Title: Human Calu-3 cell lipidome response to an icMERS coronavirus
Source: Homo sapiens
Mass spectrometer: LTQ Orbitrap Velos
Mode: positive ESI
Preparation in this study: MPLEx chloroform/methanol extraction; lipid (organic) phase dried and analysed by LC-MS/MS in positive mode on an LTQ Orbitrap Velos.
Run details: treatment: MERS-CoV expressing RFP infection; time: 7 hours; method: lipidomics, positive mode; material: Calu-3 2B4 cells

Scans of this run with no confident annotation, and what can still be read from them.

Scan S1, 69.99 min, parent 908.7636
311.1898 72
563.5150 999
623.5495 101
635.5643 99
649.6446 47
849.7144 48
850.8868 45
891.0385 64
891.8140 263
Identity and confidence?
Ion formula probably C58H102NO6+.

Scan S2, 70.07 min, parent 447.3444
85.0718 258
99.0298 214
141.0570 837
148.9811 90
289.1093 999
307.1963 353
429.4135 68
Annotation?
Ion formula probably C28H47O4+. A better scan would help confirm this. Some main peaks are unassigned, so the spectrum may be mixed.

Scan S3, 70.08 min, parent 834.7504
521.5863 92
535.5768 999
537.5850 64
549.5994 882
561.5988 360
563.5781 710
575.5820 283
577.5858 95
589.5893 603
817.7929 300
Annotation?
Ion formula probably C52H100NO6+.

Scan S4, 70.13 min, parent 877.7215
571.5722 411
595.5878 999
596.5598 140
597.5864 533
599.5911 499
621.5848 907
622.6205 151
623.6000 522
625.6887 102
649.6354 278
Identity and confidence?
The ion is C55H98NaO6+. A better scan would help confirm this.

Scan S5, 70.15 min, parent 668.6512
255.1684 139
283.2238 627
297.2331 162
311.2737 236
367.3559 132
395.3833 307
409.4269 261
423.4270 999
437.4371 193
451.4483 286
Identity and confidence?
Ion formula probably C42H86NO4+.

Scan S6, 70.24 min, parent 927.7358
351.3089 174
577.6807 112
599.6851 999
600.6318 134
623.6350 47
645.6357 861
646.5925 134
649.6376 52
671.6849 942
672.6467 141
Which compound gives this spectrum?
The ion is C59H100NaO6+. A better scan would help confirm this.

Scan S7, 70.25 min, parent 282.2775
97.1009 120 C7H13+ loss of C11H23NO
111.1166 91 C8H15+ loss of C10H21NO
114.0912 98 C6H12NO+ loss of C12H24
128.1069 90 C7H14NO+ loss of C11H22
135.1167 106 C10H15+ loss of C8H21NO
149.1324 105 C11H17+ loss of C7H19NO
163.1481 74
247.2418 346 C18H31+ loss of H2O + NH3
265.2524 314 C18H33O+ loss of NH3
282.2788 999 precursor
What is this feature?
Tentatively the lipid FA 18:1 amide (C18H35NO, [M+H]+). Confidence 0.61.

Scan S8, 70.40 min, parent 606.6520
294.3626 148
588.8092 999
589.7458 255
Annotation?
Reads as inorganic or metal-containing ion. A better scan would help confirm this. Confidence 0.78.

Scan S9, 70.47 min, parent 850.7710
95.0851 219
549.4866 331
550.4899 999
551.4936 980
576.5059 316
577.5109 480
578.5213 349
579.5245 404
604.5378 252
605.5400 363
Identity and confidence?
Ion formula probably C53H102NO6+. The selected precursor is its M+2 isotope peak.

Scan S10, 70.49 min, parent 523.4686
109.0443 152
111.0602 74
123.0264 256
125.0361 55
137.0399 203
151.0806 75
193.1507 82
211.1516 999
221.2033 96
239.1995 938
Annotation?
The ion is C33H63O4+. A better scan would help confirm this.

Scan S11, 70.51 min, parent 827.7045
523.5524 68
545.5259 578 C35H70NaO2+
549.5660 106
571.5488 999
573.5622 204
577.5970 89
599.5750 749
Annotation?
The ion is C51H96NaO6+. A better scan would help confirm this. Confidence 0.97.

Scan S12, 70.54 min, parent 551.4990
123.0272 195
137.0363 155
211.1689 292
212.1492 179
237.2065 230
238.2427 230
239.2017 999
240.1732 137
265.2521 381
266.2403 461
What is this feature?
Ion formula probably C35H67O4+. A better scan would help confirm this.

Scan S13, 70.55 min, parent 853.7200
549.5828 92
571.5767 999 C38H76NaO+
575.6060 49
577.6249 59
597.5961 511
599.6008 478
625.6028 329
Best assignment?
Ion formula probably C53H98NaO6+.

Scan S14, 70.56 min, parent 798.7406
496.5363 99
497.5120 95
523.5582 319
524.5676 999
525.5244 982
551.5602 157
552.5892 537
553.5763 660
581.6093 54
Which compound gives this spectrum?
Ion formula probably C49H98NO6+. The selected precursor is its M+2 isotope peak.

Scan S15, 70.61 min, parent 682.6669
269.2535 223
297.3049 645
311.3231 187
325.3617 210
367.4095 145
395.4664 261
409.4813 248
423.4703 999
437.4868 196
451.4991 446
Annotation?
Ion formula probably C43H88NO4+. A better scan would help confirm this. Some main peaks are unassigned, so the spectrum may be mixed.

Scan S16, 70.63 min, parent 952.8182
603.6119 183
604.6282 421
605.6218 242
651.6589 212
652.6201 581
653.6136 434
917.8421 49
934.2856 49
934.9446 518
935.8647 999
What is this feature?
Ion formula probably C61H108NO6+. The selected precursor is its M+2 isotope peak.

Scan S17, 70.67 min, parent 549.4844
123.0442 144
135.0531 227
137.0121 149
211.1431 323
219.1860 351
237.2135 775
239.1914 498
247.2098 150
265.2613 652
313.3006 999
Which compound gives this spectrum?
The ion is C35H65O4+. A better scan would help confirm this. Some main peaks are unassigned, so the spectrum may be mixed.

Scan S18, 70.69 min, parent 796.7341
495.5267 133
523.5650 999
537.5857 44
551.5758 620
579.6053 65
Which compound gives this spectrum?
Ion formula probably C49H98NO6+. A better scan would help confirm this.

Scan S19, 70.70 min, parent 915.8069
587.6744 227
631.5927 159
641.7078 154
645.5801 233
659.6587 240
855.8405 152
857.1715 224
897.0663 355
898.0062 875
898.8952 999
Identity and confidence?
Ion formula probably C57H107N2O6+. Another ion of the same compound would help confirm this.

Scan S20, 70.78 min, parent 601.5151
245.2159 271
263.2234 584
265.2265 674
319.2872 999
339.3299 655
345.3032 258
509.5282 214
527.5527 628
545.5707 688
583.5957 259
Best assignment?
Ion formula probably C39H69O4+. A better scan would help confirm this.

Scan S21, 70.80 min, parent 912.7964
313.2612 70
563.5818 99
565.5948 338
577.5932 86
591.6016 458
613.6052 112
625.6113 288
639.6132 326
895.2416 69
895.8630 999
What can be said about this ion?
Ion formula probably C58H106NO6+.

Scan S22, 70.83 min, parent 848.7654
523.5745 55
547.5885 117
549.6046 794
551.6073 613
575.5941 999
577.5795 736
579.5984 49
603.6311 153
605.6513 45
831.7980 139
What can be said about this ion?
Ion formula probably C53H102NO6+. A better scan would help confirm this.

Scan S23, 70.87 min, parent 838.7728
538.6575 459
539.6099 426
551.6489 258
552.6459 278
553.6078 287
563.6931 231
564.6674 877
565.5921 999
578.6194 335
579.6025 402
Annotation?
Ion formula probably C52H102NO6+. The selected precursor is its M+2 isotope peak.

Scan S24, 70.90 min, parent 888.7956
575.6098 105 C40H79O+
589.6273 999 C41H81O+
603.5930 474
617.6120 86
871.8021 228
Identity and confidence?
The ion is C56H106NO6+. A better scan would help confirm this. Confidence 0.98.

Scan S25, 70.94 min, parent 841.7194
95.0851 301 C7H11+
109.1008 208 C8H13+
184.0730 139 C9H12O4+•
537.4863 207
551.5023 171
563.5021 539
564.5052 129
577.5180 159
585.4840 252 C36H66NaO4+
841.7255 999 precursor
What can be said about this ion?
Likely formula C52H98O6 ([M+Na]+, ion C52H98NaO6+). Class: Glycerolipids. A better scan would help confirm this. Confidence 0.80.

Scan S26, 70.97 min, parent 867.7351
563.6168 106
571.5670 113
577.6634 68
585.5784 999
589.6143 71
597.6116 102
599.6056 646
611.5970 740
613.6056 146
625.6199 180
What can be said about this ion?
The ion is C54H100NaO6+. A better scan would help confirm this.

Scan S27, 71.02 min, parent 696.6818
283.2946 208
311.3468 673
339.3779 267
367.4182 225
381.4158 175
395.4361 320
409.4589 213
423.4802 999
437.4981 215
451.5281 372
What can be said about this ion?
The ion is C44H90NO4+. A better scan would help confirm this.

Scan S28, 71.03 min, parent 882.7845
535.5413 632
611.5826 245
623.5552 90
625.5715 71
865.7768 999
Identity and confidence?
Ion formula probably C57H104NO5+. A better scan would help confirm this.

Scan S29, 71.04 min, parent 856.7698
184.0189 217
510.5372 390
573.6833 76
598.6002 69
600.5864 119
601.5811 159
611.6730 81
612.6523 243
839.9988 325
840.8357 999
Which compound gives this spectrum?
Ion formula probably C55H102NO5+. A better scan would help confirm this.

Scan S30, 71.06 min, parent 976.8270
311.2831 52
631.6992 999
649.6251 130 C46H81O+
655.6799 91
675.6674 51
677.6598 122 C48H85O+
959.8993 355
What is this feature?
Ion formula probably C63H110NO6+. Confidence 0.65.

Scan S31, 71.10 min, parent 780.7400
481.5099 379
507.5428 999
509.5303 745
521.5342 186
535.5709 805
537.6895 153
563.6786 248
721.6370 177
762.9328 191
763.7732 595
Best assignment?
Ion formula probably C49H98NO5+.

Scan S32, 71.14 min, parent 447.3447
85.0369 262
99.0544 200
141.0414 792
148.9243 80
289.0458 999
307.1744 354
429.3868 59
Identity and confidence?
Ion formula probably C28H47O4+. A better scan would help confirm this. Some main peaks are unassigned, so the spectrum may be mixed.

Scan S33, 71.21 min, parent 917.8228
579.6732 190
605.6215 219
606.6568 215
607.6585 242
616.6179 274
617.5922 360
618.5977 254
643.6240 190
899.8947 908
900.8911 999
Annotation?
Ion formula probably C57H109N2O6+. A better scan would help confirm this.

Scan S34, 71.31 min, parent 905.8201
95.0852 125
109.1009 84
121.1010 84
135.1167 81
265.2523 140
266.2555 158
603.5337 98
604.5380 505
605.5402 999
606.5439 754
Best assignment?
By mass alone: 135.1167 C10H15+, 121.1010 C9H13+, 109.1009 C8H13+, 95.0852 C7H11+.
